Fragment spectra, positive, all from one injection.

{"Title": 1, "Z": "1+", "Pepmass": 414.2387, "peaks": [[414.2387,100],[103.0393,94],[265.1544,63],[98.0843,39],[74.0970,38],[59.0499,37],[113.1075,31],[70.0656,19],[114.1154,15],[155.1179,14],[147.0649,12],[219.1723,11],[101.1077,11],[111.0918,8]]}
Fragments: 265.1544 C14H21N2O3+, 113.1075 C6H13N2+, 103.0393 C4H7O3+, 74.0970 C4H12N+, 70.0656 C4H8N+, 59.0499 C3H7O+. C23H32N3O4+; most likely C23H31N3O4 as [M+H]+. No structure assigned. Class: Phenol ethers. Confidence 0.99. RT 4.7 min.
Ranked candidates for C23H31N3O4 [M+H]+: Cc1cccc(C)c1NC(=O)CN1CCN(CC(O)COc2ccccc2O)CC1: 0.30; Cc1cccc(C)c1NC(=O)CN1CCN(CC(O)COc2ccc(O)cc2)CC1 (in silico): 0.05; other: 0.65

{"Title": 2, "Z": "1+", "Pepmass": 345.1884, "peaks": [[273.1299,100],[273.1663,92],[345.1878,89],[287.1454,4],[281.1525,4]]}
C15H30NaO7+; most likely C15H30O7 as [M+Na]+. No structure assigned. RT 4.7 min.

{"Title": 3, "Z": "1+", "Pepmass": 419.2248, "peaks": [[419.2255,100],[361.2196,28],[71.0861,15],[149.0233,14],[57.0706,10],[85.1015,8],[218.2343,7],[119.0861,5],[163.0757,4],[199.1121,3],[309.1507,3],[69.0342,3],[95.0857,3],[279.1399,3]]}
Ion formula probably C18H36NaO9+. This ion alone may not settle the call. Confidence 0.71. RT 4.8 min.

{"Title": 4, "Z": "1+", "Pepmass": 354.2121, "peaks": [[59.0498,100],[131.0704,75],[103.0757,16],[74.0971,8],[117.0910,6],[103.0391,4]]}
Fragments: 131.0704 C6H11O3+, 103.0757 C5H11O2+, 59.0498 C3H7O+. Ion formula probably C15H32NO8+. Confidence 0.70. RT 4.8 min.

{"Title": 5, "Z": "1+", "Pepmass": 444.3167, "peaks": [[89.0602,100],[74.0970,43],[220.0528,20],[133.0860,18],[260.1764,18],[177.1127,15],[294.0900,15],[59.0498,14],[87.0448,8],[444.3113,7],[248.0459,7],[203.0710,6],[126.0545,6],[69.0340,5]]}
Ion formula probably C20H46NO9+. Class: Organooxygen compounds. Confidence 0.75. RT 4.8 min.

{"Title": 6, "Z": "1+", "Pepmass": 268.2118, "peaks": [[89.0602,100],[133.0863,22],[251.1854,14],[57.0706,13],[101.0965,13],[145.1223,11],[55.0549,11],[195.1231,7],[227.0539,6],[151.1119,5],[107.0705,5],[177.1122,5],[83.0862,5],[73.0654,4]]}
Neutral losses: NH3 to 251.1854. Fragments: 251.1854 C12H27O5+, 145.1223 C8H17O2+, 133.0863 C6H13O3+, 101.0965 C6H13O+, 89.0602 C4H9O2+, 57.0706 C4H9+. [M+NH4]+ of C12H26O5, probably Tetraethyleneglycol monobutyl ether, CCCCOCCOCCOCCOCCO. Class: Organooxygen compounds. Confidence 0.88. RT 4.8 min.
Ranked candidates for C12H26O5 [M+NH4]+: Tetraethyleneglycol monobutyl ether, CCCCOCCOCCOCCOCCO: 0.88; other: 0.12

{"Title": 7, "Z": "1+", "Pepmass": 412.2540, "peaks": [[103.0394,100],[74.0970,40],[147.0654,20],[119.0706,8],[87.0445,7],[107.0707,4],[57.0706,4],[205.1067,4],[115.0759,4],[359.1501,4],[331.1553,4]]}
Peaks explained: 147.0654 C6H11O4+, 119.0706 C5H11O3+, 107.0707 C4H11O3+, 103.0394 C4H7O3+, 87.0445 C4H7O2+, 57.0706 C4H9+. Ion formula probably C18H38NO9+. Class: Carboxylic acids and derivatives. Confidence 0.83. RT 4.8 min.

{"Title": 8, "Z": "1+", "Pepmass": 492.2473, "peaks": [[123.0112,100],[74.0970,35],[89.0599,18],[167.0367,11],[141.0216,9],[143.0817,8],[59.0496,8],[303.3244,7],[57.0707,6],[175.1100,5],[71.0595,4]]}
Assigned ions: 141.0216 C3H9O4S+, 123.0112 C3H7O3S+, 89.0599 C4H9O2+. Ion formula probably C19H42NO11S+. Confidence 0.66. RT 4.9 min.

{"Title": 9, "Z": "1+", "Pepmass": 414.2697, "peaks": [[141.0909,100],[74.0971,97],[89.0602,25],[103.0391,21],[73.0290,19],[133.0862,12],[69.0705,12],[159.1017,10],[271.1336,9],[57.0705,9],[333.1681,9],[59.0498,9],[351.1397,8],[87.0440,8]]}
Fragments: 141.0909 C8H13O2+, 89.0602 C4H9O2+. Ion formula probably C18H40NO9+. Confidence 0.84. RT 4.9 min.

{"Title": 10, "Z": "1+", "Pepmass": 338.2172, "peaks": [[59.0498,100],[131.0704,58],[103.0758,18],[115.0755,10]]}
Assigned ions: 131.0704 C6H11O3+, 115.0755 C6H11O2+, 103.0758 C5H11O2+, 59.0498 C3H7O+. Ion formula probably C15H32NO7+. Confidence 0.75. RT 4.9 min.

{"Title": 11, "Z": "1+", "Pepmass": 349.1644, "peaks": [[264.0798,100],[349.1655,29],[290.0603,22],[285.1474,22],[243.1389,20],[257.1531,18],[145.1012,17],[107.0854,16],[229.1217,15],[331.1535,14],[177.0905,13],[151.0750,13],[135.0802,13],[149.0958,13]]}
Neutral losses: H2O to 331.1535. Peaks explained: 257.1531 C17H21O2+, 243.1389 C16H19O2+, 145.1012 C11H13+, 107.0854 C8H11+. C19H25O6+; most likely C19H24O6 as [M+H]+. No structure assigned. Confidence 0.92. RT 4.9 min.

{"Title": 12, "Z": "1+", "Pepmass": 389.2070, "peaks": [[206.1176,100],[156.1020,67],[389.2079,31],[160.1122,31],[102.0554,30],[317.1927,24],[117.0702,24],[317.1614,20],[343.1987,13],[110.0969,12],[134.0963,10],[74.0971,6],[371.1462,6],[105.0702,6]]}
Tentatively CC(NC(CCc1ccccc1)C(=O)O)C(=O)N1C(C(=O)O)CC2CCCC21 or a related isomer (C21H28N2O5, [M+H]+). Class: Carboxylic acids and derivatives. Confidence 0.68. RT 4.9 min.
Ranked candidates for C21H28N2O5 [M+H]+: CC(NC(CCc1ccccc1)C(=O)O)C(=O)N1C(C(=O)O)CC2CCCC21: 0.68; zabiciprilat, CC(NC(CCc1ccccc1)C(=O)O)C(=O)N1C2CCC(CC2)C1C(=O)O: 0.10; other: 0.22

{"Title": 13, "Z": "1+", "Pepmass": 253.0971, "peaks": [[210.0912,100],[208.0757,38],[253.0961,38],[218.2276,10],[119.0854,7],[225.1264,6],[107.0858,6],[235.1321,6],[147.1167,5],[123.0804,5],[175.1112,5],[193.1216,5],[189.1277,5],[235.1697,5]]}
Neutral losses: HNCO to 210.0912, CH3NO to 208.0757. Fragments: 210.0912 C14H12NO+, 208.0757 C14H10NO+. [M+H]+ of C15H12N2O2; best candidate, uncertain: Oxcarbazepine, NC(=O)N1c2ccccc2CC(=O)c2ccccc21. Class: Benzazepines. Confidence 0.52. RT 5.0 min.
Ranked candidates for C15H12N2O2 [M+H]+: Oxcarbazepine, NC(=O)N1c2ccccc2CC(=O)c2ccccc21: 0.52; NC(=O)N1C2=CC3OC3C=C2C=Cc2ccccc21: 0.11; Carbamazepine-10,11-epoxide, NC(=O)N1c2ccccc2C2OC2c2ccccc21: 0.10; 2-Hydroxycarbamazepine, NC(=O)N1c2ccccc2C=Cc2cc(O)ccc21: 0.07; 3-Hydroxycarbamazepine, NC(=O)N1c2ccccc2C=Cc2ccc(O)cc21: 0.06; other: 0.14

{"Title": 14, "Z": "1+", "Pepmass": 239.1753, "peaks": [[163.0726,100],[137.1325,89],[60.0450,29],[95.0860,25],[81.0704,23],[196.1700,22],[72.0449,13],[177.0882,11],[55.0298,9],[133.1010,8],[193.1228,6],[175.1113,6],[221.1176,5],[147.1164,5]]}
Neutral losses: HNCO to 196.1700. Small ions: 137.1325 C10H17+, 133.1010 C10H13+, 95.0860 C7H11+, 81.0704 C6H9+, 72.0449 C3H6NO+. No confident formula. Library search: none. RT 5.0 min.

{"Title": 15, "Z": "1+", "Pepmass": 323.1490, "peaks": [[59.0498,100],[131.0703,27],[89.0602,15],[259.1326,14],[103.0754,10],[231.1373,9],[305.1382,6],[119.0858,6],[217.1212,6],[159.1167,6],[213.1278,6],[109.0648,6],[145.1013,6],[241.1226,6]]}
Neutral losses: CH2O2 + H2O to 259.1326. Fragments: 131.0703 C6H11O3+, 89.0602 C4H9O2+, 59.0498 C3H7O+. C17H23O6+; most likely C17H22O6 as [M+H]+. No structure assigned. Confidence 0.79. RT 5.0 min.

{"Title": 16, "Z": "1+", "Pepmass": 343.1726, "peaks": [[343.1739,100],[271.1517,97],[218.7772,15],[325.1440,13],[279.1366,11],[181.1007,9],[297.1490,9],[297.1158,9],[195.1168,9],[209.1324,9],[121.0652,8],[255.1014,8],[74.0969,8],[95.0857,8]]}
Ion formula probably C15H28NaO7+. This ion alone may not settle the call. Confidence 0.72. RT 5.0 min.

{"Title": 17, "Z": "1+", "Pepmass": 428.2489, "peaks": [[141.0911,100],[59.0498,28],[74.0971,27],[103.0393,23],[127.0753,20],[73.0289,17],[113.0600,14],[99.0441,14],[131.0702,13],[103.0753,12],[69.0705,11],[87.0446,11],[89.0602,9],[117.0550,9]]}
Fragment formulas: 141.0911 C8H13O2+, 127.0753 C7H11O2+, 113.0600 C6H9O2+, 103.0393 C4H7O3+, 73.0289 C3H5O2+, 59.0498 C3H7O+. Ion formula probably C18H38NO10+. Confidence 0.70. RT 5.1 min.

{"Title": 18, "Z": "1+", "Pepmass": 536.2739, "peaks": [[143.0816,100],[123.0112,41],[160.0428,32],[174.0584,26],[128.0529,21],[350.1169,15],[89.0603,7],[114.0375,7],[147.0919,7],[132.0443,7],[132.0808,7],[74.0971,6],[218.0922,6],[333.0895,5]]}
Small ions: 147.0919 C9H11N2+, 143.0816 C6H11N2O2+, 132.0808 C9H10N+. No confident formula. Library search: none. RT 5.1 min.

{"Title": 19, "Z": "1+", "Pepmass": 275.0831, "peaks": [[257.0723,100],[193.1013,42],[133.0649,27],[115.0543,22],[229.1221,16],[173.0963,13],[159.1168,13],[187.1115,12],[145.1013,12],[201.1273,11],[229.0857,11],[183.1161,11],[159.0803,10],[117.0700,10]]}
Reads as calcium adduct ion (CaC13H17NO3+). Confidence 0.59. RT 5.1 min.

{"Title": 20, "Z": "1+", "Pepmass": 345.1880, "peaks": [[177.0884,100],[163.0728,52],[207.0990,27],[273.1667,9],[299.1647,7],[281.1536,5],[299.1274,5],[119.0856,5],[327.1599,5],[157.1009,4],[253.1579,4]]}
C15H30NaO7+; most likely C15H30O7 as [M+Na]+. No structure assigned. This ion alone may not settle the call. Confidence 0.70. RT 5.1 min.

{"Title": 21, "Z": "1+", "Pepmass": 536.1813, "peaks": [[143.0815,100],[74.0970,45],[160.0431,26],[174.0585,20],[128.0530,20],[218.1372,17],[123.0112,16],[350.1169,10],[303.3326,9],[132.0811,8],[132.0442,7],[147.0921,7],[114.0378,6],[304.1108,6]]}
Peaks explained: 160.0431 C6H10NO2S+, 143.0815 C6H11N2O2+, 74.0970 C4H12N+. Tentatively CCN1CCN(C(=O)NC(C(=O)NC(C(=O)O)C2NC(C(=O)O)C(C)(C)S2)c2ccccc2)C(=O)C1=O or a related isomer (C23H29N5O8S, [M+H]+). Class: Carboxylic acids and derivatives. Confidence 0.65. RT 5.1 min.
Ranked candidates for C23H29N5O8S [M+H]+: CCN1CCN(C(=O)NC(C(=O)NC(C(=O)O)C2NC(C(=O)O)C(C)(C)S2)c2ccccc2)C(=O)C1=O: 0.65; other: 0.35

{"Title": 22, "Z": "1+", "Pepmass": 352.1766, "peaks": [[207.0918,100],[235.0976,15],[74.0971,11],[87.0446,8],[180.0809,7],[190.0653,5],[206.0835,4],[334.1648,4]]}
Assigned ions: 235.0976 C14H11N4+, 207.0918 C14H11N2+, 87.0446 C4H7O2+, 74.0971 C4H12N+. C19H22N5O2+; most likely C19H21N5O2 as [M+H]+. No structure assigned. Confidence 0.71. RT 5.1 min.
Ranked candidates for C19H21N5O2 [M+H]+: CC(C)C(NCc1ccc(-c2ccccc2-c2nn[nH]n2)cc1)C(=O)O: 0.41; other: 0.59

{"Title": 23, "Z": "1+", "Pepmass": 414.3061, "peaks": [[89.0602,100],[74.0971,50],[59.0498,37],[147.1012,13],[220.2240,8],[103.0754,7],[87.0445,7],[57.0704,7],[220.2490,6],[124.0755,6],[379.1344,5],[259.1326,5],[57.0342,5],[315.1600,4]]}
Fragment formulas: 89.0602 C4H9O2+, 59.0498 C3H7O+. Ion formula probably C19H44NO8+. Confidence 0.85. RT 5.2 min.

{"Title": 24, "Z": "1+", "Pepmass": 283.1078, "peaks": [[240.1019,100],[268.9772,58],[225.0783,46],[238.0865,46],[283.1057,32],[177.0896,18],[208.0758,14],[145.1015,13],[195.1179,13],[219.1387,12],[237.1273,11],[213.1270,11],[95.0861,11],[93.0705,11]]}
Neutral losses: HNCO to 240.1019, CH3NO to 238.0865, C2H5NO2 to 208.0758. Fragments: 240.1019 C15H14NO2+, 238.0865 C15H12NO2+, 208.0758 C14H10NO+, 195.1179 C15H15+. C16H15N2O3+; most likely C16H14N2O3 as [M+H]+. No structure assigned. Confidence 0.82. RT 5.2 min.
Ranked candidates for C16H14N2O3 [M+H]+: 3-hydroxy-2-methoxybenzo[b][1]benzazepine-11-carboxamide, COc1cc2c(cc1O)C=Cc1ccccc1N2C(N)=O: 0.26; 3-hydroxy-4-methoxybenzo[b][1]benzazepine-11-carboxamide, COc1c(O)ccc2c1C=Cc1ccccc1N2C(N)=O: 0.03; other: 0.71

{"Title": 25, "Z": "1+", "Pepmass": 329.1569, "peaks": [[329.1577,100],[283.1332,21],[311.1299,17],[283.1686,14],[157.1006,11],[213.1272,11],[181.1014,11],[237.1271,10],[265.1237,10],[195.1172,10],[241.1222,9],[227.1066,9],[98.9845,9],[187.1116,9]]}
Ion formula probably C14H26NaO7+. This spectrum alone may not be enough to confirm it. RT 5.2 min.

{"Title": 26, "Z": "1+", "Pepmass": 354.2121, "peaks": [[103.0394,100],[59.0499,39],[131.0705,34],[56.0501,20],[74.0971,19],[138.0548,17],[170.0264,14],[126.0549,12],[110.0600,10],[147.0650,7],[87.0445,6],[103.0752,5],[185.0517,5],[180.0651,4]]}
Main product ions: 103.0394 C4H7O3+, 59.0499 C3H7O+. Ion formula probably C15H32NO8+. Confidence 0.51. RT 5.2 min.

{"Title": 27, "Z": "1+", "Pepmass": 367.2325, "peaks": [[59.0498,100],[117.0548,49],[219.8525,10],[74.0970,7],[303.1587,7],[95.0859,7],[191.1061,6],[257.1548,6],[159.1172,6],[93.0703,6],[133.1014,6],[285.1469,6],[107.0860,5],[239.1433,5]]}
Ion formula probably C17H35O8+. This ion alone may not settle the call. Confidence 0.66. RT 5.2 min.

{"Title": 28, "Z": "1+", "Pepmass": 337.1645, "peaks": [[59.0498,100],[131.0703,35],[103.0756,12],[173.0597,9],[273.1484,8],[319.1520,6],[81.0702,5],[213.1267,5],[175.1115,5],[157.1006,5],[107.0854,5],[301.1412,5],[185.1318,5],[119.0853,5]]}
Assigned ions: 173.0597 C11H9O2+, 131.0703 C6H11O3+, 103.0756 C5H11O2+, 59.0498 C3H7O+. C18H25O6+; most likely C18H24O6 as [M+H]+. No structure assigned. Confidence 0.82. RT 5.2 min.

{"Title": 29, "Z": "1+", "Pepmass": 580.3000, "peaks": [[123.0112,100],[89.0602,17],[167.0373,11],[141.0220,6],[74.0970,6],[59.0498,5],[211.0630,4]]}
Assigned ions: 167.0373 C5H11O4S+, 123.0112 C3H7O3S+, 89.0602 C4H9O2+. C23H50NO13S+; most likely C23H46O13S as [M+NH4]+. No structure assigned. Confidence 0.80. RT 5.3 min.
Ranked candidates for C23H46O13S [M+NH4]+: CC(C)(C)OC(=O)COCCOCCOCCOCCOCCOCCOCCOCCOS(C)(=O)=O (in silico): 0.16; other: 0.84

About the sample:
Source given for the study: environmental samples
Acquired on: Q Exactive HF
Preparation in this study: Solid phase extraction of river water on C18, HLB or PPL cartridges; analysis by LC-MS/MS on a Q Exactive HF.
Sample metadata: extract: C18 solid phase extraction; material: river water dissolved organic matter
Study: Optimization of Solid Phase Extraction for non-targeted LC-MS/MS analysis of river dissolved organic matter
Tags: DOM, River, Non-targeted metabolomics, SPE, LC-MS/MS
